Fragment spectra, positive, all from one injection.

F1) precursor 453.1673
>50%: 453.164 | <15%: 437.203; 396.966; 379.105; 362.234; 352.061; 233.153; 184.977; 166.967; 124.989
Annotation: Best ion formula, uncertain: C24H30KO6+. Another ion of the same compound would help confirm this. It comes off at 4.0 min.

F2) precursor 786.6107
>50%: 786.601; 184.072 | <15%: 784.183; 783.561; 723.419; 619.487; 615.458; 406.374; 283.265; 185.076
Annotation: The ion is C44H85NO8P+. Class: Glycerophospholipids. This scan alone may not settle the call. (p = 0.92). It comes off at 6.0 min.
Peak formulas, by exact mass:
786.601 = C44H85NO8P+ precursor
283.265 = C18H35O2+
184.072 = C5H15NO4P+

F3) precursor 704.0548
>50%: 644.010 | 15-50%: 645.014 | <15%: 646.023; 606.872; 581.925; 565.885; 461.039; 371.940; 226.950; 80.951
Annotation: Tentative formulas, best first: C18H21F3N3O23+ (59% of fragment height). The first would be C18H20F3N3O23 as [M+H]+. It comes off at 0.7 min.

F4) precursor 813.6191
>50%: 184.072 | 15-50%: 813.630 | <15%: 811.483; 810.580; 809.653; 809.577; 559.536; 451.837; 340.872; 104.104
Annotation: Best ion formula, uncertain: C45H86N2O8P+. This scan alone may not settle the call. (p = 0.74). It comes off at 6.0 min.
Peak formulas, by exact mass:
184.072 = C5H15NO4P+

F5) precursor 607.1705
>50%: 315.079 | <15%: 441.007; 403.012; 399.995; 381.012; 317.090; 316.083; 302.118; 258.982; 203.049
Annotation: [2M+Na]+ of C10H16N2O8, probably EDTA, O=C(O)CN(CCN(CC(=O)O)CC(=O)O)CC(=O)O. Class: Carboxylic acids and derivatives. Another ion of the same compound would help confirm this. (p = 0.88). It comes off at 0.3 min.

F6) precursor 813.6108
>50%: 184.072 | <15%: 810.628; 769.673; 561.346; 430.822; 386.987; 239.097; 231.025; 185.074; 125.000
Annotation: Ion C45H86N2O8P+, likely [M+NH4]+ of C45H82NO8P; structure open. This scan alone may not settle the call. (p = 0.75). It comes off at 5.6 min.
Peak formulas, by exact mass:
184.072 = C5H15NO4P+

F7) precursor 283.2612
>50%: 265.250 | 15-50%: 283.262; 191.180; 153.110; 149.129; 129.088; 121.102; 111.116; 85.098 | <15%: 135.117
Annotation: Best ion formula, uncertain: C18H35O2+. It comes off at 5.5 min.

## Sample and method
Sample origin: Homo sapiens
Acquired on: maXis
Study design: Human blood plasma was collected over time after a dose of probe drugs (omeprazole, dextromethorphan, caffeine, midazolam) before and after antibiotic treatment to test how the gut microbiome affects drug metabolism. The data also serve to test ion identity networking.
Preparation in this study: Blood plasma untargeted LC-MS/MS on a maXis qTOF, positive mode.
Run details: time: 030 min after dosing; clinical group: after antibiotics; treatment: probe drugs (omeprazole, dextromethorphan, caffeine, midazolam); method: LC-MS/MS positive mode maXis; material: blood plasma
Data set: INN - Drug Metabolism Blood
